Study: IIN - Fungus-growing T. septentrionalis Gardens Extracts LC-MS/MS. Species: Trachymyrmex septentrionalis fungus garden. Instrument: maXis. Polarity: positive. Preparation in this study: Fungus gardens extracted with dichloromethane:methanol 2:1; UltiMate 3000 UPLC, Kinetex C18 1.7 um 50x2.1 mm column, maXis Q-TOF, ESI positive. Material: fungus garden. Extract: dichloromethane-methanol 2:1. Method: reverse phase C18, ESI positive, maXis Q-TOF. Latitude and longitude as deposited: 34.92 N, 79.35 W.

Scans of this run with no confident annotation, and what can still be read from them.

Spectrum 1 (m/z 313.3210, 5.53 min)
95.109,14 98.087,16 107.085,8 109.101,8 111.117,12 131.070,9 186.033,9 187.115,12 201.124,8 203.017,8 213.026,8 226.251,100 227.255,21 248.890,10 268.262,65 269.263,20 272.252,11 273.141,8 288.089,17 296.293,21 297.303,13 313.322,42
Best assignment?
C19H41N2O+; most likely C19H40N2O as [M+H]+. No structure assigned. Estimated probability 0.79.
Fragment ions: 107.085 = C8H11+; 109.101 = C8H13+; 111.117 = C8H15+; 226.251 = C15H32N+ loss of C4H9NO; 268.262 = C17H34NO+ loss of C2H7N; 296.293 = C19H38NO+ loss of NH3; 313.322 = C19H41N2O+ (precursor)

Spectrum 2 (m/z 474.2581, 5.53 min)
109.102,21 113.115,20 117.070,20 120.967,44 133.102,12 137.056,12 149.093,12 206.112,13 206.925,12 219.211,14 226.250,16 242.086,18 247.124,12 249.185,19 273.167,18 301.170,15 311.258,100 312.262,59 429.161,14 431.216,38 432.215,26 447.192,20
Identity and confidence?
Low-mass fragments fit 133.102 C10H13+, 117.070 C9H9+, 109.102 C8H13+. Formula: undetermined. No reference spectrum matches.

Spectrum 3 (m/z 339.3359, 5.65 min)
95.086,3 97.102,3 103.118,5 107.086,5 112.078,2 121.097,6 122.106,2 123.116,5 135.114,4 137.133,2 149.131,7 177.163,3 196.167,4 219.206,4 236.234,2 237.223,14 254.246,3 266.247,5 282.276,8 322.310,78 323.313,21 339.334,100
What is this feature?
C21H43N2O+; most likely C21H42N2O as [M+H]+. No structure assigned. Estimated probability 0.88.
Fragment ions: 95.086 = C7H11+; 107.086 = C8H11+; 123.116 = C9H15+; 177.163 = C13H21+; 266.247 = C17H32NO+ loss of C4H11N; 322.310 = C21H40NO+ loss of NH3; 339.334 = C21H43N2O+ (precursor)

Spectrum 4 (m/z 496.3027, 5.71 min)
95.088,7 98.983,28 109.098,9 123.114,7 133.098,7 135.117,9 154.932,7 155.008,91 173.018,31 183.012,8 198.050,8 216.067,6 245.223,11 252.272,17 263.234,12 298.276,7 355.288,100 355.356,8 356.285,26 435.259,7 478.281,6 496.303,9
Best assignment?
Ion formula probably C23H47NO8P+. Another ion of the same compound would help confirm this. Some main peaks are unassigned, so the spectrum may be mixed.

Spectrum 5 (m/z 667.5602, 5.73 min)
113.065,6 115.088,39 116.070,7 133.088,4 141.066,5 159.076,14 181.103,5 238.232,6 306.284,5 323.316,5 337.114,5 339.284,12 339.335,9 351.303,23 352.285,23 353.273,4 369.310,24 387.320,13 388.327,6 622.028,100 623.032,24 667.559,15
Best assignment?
Ion formula probably C39H75N2O6+. A better scan would help confirm this.

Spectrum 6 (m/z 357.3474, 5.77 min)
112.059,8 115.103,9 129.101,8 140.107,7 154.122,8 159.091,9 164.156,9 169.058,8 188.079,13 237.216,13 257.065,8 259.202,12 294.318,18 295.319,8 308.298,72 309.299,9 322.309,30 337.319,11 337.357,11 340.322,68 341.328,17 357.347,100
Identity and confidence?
Losses from the precursor: NH3 to 340.322, H2O + NH3 to 322.309. Formula: undetermined. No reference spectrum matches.

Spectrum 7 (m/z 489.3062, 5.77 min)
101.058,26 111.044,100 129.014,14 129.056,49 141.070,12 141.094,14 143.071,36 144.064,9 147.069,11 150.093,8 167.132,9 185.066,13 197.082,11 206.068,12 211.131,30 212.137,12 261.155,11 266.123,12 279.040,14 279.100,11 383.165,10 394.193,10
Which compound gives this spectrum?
Ion formula probably C25H45O9+. Estimated probability 0.58.
Fragment ions: 111.044 = C6H7O2+; 129.056 = C6H9O3+; 141.070 = C11H9+; 143.071 = C7H11O3+; 185.066 = C5H13O7+; 197.082 = C10H13O4+

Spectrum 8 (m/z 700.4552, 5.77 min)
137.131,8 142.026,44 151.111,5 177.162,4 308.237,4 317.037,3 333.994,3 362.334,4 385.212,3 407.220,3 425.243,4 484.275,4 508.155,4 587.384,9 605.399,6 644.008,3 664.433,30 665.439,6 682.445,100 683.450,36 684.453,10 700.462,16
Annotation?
Losses from the precursor: H2O to 682.445, 2 H2O to 664.433. Formula: undetermined. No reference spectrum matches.

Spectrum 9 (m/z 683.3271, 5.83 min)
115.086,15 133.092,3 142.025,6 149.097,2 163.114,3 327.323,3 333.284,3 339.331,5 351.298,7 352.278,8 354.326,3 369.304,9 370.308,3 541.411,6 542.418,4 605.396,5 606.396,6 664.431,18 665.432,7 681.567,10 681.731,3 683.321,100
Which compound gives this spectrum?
Low-mass fragments fit 149.097 C10H13O+, 115.086 C5H11N2O+. Formula: undetermined. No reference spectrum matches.

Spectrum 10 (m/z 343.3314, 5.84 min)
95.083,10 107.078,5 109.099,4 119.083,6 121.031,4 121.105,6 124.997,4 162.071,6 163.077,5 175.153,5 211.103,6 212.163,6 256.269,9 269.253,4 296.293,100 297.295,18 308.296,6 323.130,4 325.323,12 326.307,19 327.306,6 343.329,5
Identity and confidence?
C20H43N2O2+; most likely C20H42N2O2 as [M+H]+. No structure assigned. Estimated probability 0.80.
Fragment ions: 296.293 = C19H38NO+ loss of CH5NO; 308.296 = C20H38NO+ loss of H2O + NH3; 325.323 = C20H41N2O+ loss of H2O; 326.307 = C20H40NO2+ loss of NH3; 343.329 = C20H43N2O2+ (precursor)

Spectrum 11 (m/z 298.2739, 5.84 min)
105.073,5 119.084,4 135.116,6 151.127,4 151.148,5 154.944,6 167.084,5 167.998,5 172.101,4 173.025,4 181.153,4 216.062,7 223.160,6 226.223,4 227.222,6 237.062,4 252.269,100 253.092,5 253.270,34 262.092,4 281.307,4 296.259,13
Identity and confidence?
C18H36NO2+; most likely C18H35NO2 as [M+H]+. No structure assigned. Estimated probability 0.79.
Fragment ions: 135.116 = C10H15+; 151.148 = C11H19+; 252.269 = C17H34N+ loss of CH2O2

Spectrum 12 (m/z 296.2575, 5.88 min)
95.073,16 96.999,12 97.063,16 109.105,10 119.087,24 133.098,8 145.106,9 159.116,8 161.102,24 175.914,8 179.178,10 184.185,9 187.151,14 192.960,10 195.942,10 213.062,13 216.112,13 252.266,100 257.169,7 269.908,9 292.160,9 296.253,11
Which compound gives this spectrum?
Ion formula probably C18H34NO2+. Estimated probability 0.79.
Fragment ions: 119.087 = C9H11+; 159.116 = C12H15+; 179.178 = C13H23+; 252.266 = C17H34N+ loss of CO2

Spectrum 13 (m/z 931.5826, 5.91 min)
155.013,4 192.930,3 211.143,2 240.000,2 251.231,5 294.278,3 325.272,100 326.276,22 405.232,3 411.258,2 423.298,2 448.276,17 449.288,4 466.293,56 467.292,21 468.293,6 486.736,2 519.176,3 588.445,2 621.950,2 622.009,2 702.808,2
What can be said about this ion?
Ion formula probably C44H89N2O14P2+. Likely class: Glycerophospholipids. Estimated probability 0.81.
Fragment ions: 325.272 = C20H37O3+

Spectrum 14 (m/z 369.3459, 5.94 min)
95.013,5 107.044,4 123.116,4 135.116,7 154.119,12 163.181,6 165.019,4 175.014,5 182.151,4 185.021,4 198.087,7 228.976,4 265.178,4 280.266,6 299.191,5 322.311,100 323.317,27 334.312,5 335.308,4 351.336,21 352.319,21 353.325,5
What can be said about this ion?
Ion formula probably C22H45N2O2+. Estimated probability 0.89.
Fragment ions: 95.013 = C5H3O2+; 123.116 = C9H15+; 135.116 = C10H15+; 322.311 = C21H40NO+ loss of CH5NO; 334.312 = C22H40NO+ loss of H2O + NH3; 335.308 = C21H39N2O+ loss of CH6O; 351.336 = C22H43N2O+ loss of H2O; 352.319 = C22H42NO2+ loss of NH3

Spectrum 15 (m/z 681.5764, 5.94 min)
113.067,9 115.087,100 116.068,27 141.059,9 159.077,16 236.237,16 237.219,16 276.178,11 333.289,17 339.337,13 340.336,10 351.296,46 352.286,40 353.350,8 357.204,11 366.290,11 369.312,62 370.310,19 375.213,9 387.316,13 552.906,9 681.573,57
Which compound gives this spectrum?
C40H77N2O6+; most likely C40H76N2O6 as [M+H]+. No structure assigned. Estimated probability 0.80.
Fragment ions: 115.087 = C5H11N2O+; 159.077 = C6H11N2O3+; 236.237 = C16H30N+; 276.178 = C13H26NO5+; 333.289 = C21H37N2O+; 339.337 = C21H43N2O+; 352.286 = C21H38NO3+; 353.350 = C22H45N2O+; 370.310 = C25H40NO+; 681.573 = C40H77N2O6+ (precursor)
Chance of each structure for C40H76N2O6 [M+H]+: CCCCCCCCCCCCCC(CC(=O)NC(CCCN)C(=O)O)OC(=O)C(O)CCCCCCCCC1CC1CCCCCC (0.38); CCCCCCCCCCCCCC(CC(=O)NC(CCCN)C(=O)O)OC(=O)CC(O)CCCCCCCC1CC1CCCCCC (0.22); other (0.40)
